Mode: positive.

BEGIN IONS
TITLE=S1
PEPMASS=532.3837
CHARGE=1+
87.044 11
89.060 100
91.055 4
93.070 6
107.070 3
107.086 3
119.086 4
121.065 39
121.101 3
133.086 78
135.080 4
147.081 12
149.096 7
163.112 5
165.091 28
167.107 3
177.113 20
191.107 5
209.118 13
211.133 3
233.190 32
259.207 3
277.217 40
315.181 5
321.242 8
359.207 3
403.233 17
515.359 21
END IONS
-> [M+NH4]+ of C28H50O8, probably CC(C)(C)CC(C)(C)c1ccc(OCCOCCOCCOCCOCCOCCOCCO)cc1. Likely class: Benzene and substituted derivatives. (p = 0.75). It comes off at 631 s.
Assigned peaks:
- 87.044 C4H7O2+
- 93.070 C7H9+
- 121.065 C8H9O+
- 135.080 C9H11O+
- 147.081 C10H11O+
- 149.096 C10H13O+
- 163.112 C11H15O+
- 165.091 C10H13O2+
- 191.107 C12H15O2+
- 209.118 C12H17O3+
- 233.190 C16H25O+ (piece *CCOc1ccc(C(C)(C)CC(C)(C)C)cc1)
- 277.217 C18H29O2+ (piece *CCOCCOc1ccc(C(C)(C)CC(C)(C)C)cc1)
- 315.181 C16H27O6+
- 403.233 C20H35O8+ (piece *c1ccc(OCCOCCOCCOCCOCCOCCOCCO)cc1)
- 515.359 C28H51O8+ loss of NH3
Chance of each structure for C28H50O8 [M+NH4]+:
- 0.75 CC(C)(C)CC(C)(C)c1ccc(OCCOCCOCCOCCOCCOCCOCCO)cc1
- 0.25 something else

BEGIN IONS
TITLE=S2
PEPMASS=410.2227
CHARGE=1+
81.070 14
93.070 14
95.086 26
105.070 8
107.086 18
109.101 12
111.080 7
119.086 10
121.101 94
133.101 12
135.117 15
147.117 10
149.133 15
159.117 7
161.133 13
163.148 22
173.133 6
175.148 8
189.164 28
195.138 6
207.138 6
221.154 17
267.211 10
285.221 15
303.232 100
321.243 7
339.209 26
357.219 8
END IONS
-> Fragments with one fitting formula: 173.133 C13H17+, 163.148 C12H19+, 161.133 C12H17+, 159.117 C12H15+, 149.133 C11H17+, 147.117 C11H15+, 135.117 C10H15+, 133.101 C10H13+, 121.101 C9H13+, 119.086 C9H11+, 111.080 C7H11O+, 109.101 C8H13+, 107.086 C8H11+, 105.070 C8H9+, 95.086 C7H11+, 93.070 C7H9+, 81.070 C6H9+. It comes off at 621 s.

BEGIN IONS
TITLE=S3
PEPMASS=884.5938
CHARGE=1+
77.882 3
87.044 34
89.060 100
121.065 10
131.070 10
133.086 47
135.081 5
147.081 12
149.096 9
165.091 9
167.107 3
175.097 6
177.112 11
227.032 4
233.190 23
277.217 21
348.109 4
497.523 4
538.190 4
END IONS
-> Tentatively CC(C)(C)CC(C)(C)c1ccc(OCCOCCOCCOCCOCCOCCOCCOCCOCCOCCOCCOCCOCCOCCOCCO)cc1 (C44H82O16, [M+NH4]+). (p = 0.55). It comes off at 623 s.
Assigned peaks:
- 87.044 C4H7O2+
- 89.060 C4H9O2+
- 121.065 C8H9O+
- 131.070 C6H11O3+
- 133.086 C6H13O3+
- 135.081 C9H11O+
- 147.081 C10H11O+
- 149.096 C10H13O+
- 165.091 C10H13O2+
- 175.097 C8H15O4+
- 177.112 C8H17O4+
- 233.190 C16H25O+
- 277.217 C18H29O2+
Chance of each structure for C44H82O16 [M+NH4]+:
- 0.55 CC(C)(C)CC(C)(C)c1ccc(OCCOCCOCCOCCOCCOCCOCCOCCOCCOCCOCCOCCOCCOCCOCCO)cc1
- 0.45 something else

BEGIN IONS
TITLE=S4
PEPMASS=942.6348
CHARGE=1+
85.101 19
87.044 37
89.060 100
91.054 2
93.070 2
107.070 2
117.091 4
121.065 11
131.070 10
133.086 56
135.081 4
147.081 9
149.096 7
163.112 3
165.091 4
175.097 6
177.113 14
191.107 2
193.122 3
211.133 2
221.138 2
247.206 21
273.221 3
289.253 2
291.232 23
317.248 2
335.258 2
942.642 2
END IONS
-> [M+NH4]+ of C47H88O17; a weak lead is CCCCCCCCCc1ccc(OCCOCCOCCOCCOCCOCCOCCOCCOCCOCCOCCOCCOCCOCCOCCOCCO)cc1 or something close to it. (p = 0.52). It comes off at 634 s.
Assigned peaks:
- 85.101 C6H13+
- 87.044 C4H7O2+
- 89.060 C4H9O2+
- 121.065 C8H9O+
- 131.070 C6H11O3+
- 133.086 C6H13O3+
- 135.081 C9H11O+
- 147.081 C10H11O+
- 149.096 C10H13O+
- 175.097 C8H15O4+
- 177.113 C8H17O4+
- 247.206 C17H27O+
- 291.232 C19H31O2+
- 942.642 C47H92NO17+ precursor
Chance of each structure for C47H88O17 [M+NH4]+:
- 0.37 CCCCCCCCCc1ccc(OCCOCCOCCOCCOCCOCCOCCOCCOCCOCCOCCOCCOCCOCCOCCOCCO)cc1
- 0.07 CCCCCCC(C)(C)c1ccc(OCCOCCOCCOCCOCCOCCOCCOCCOCCOCCOCCOCCOCCOCCOCCOCCO)cc1
- 0.06 CCCCCC(C)(CC)c1ccc(OCCOCCOCCOCCOCCOCCOCCOCCOCCOCCOCCOCCOCCOCCOCCOCCO)cc1
- 0.06 CCCC(C)(CC(C)C)c1ccc(OCCOCCOCCOCCOCCOCCOCCOCCOCCOCCOCCOCCOCCOCCOCCOCCO)cc1
- 0.44 something else

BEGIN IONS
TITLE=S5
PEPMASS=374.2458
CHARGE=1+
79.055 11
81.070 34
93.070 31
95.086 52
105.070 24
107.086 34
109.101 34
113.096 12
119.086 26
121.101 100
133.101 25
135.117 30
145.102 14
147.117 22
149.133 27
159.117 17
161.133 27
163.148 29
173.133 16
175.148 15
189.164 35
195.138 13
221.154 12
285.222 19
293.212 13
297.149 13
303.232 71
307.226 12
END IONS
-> Fragments with one fitting formula: 173.133 C13H17+, 163.148 C12H19+, 161.133 C12H17+, 159.117 C12H15+, 149.133 C11H17+, 147.117 C11H15+, 145.102 C11H13+, 135.117 C10H15+, 133.101 C10H13+, 121.101 C9H13+, 119.086 C9H11+, 113.096 C7H13O+, 109.101 C8H13+, 107.086 C8H11+, 105.070 C8H9+, 95.086 C7H11+, 93.070 C7H9+, 81.070 C6H9+, 79.055 C6H7+. Ranked ion formulas (unconfirmed): C19H37NO4P+ (score 0.24, explains 100%). It comes off at 625 s.

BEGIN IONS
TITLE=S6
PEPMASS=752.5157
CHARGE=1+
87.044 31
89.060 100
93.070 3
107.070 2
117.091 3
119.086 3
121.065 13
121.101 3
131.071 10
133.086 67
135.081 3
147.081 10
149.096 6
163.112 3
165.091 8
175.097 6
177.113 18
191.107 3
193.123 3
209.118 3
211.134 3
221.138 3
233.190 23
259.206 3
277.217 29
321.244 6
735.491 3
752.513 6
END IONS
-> Tentatively CC(C)(C)CC(C)(C)c1ccc(OCCOCCOCCOCCOCCOCCOCCOCCOCCOCCOCCOCCO)cc1 (C38H70O13, [M+NH4]+). Likely class: Benzene and substituted derivatives. (p = 0.59). It comes off at 626 s.
Assigned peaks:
- 87.044 C4H7O2+
- 89.060 C4H9O2+
- 121.065 C8H9O+
- 131.071 C6H11O3+
- 133.086 C6H13O3+
- 147.081 C10H11O+
- 149.096 C10H13O+
- 165.091 C10H13O2+
- 175.097 C8H15O4+
- 177.113 C8H17O4+
- 233.190 C16H25O+
- 277.217 C18H29O2+
- 321.244 C20H33O3+
- 752.513 C38H74NO13+ precursor
Chance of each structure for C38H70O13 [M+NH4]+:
- 0.59 CC(C)(C)CC(C)(C)c1ccc(OCCOCCOCCOCCOCCOCCOCCOCCOCCOCCOCCOCCO)cc1
- 0.08 CCCCCCCCc1ccc(OCCOCCOCCOCCOCCOCCOCCOCCOCCOCCOCCOCCO)cc1
- 0.33 something else

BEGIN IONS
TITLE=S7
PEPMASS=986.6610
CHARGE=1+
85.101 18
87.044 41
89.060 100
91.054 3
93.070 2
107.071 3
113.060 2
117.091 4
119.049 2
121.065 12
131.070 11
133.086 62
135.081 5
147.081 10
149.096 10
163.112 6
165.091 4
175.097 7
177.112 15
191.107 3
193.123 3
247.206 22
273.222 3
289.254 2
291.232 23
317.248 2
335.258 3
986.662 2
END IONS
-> Tentatively CCCCCCCCCc1ccc(OCCOCCOCCOCCOCCOCCOCCOCCOCCOCCOCCOCCOCCOCCOCCOCCOCCO)cc1 (C49H92O18, [M+NH4]+). (p = 0.60). It comes off at 634 s.
Assigned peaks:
- 85.101 C6H13+
- 87.044 C4H7O2+
- 89.060 C4H9O2+
- 117.091 C6H13O2+
- 121.065 C8H9O+
- 131.070 C6H11O3+
- 133.086 C6H13O3+
- 135.081 C9H11O+
- 147.081 C10H11O+
- 149.096 C10H13O+
- 163.112 C11H15O+
- 165.091 C10H13O2+
- 175.097 C8H15O4+
- 177.112 C8H17O4+
- 247.206 C17H27O+
- 291.232 C19H31O2+
- 986.662 C49H96NO18+ precursor
Chance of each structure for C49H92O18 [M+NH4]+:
- 0.60 CCCCCCCCCc1ccc(OCCOCCOCCOCCOCCOCCOCCOCCOCCOCCOCCOCCOCCOCCOCCOCCOCCO)cc1
- 0.40 something else

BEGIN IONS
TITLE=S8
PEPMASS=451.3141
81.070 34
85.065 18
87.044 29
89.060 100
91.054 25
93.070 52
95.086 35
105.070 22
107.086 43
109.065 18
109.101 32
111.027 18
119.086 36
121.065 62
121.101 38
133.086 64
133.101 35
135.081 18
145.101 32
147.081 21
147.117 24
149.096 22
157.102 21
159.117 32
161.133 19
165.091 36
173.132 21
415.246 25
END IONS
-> Fragments with one fitting formula: 173.132 C13H17+, 165.091 C10H13O2+, 161.133 C12H17+, 159.117 C12H15+, 157.102 C12H13+, 149.096 C10H13O+, 147.117 C11H15+, 145.101 C11H13+, 135.081 C9H11O+, 133.101 C10H13+, 133.086 C6H13O3+, 121.101 C9H13+, 121.065 C8H9O+, 119.086 C9H11+, 109.101 C8H13+, 109.065 C7H9O+, 107.086 C8H11+, 105.070 C8H9+, 95.086 C7H11+, 93.070 C7H9+, 91.054 C7H7+, 89.060 C4H9O2+, 87.044 C4H7O2+, 85.065 C5H9O+, 81.070 C6H9+. Often a marker: 133.086 (polyethylene glycol unit), 91.054 (benzyl or tropylium), 89.060 (polyethylene glycol unit); isomers are possible. It comes off at 622 s.

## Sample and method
Source given for the study: environmental samples
Acquired on: Q Exactive
Study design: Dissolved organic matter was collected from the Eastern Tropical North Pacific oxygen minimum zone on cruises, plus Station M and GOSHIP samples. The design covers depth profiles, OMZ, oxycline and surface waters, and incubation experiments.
Sample: extract: solid phase extraction (PPL), methanol; material: dissolved organic matter from seawater (PPL extract); method: C18 reverse phase, Q Exactive, positive ESI; setting: Station M
Project: Lab ETNP 2017 and 2018
Tags: DOM, marine metabolomes
MassIVE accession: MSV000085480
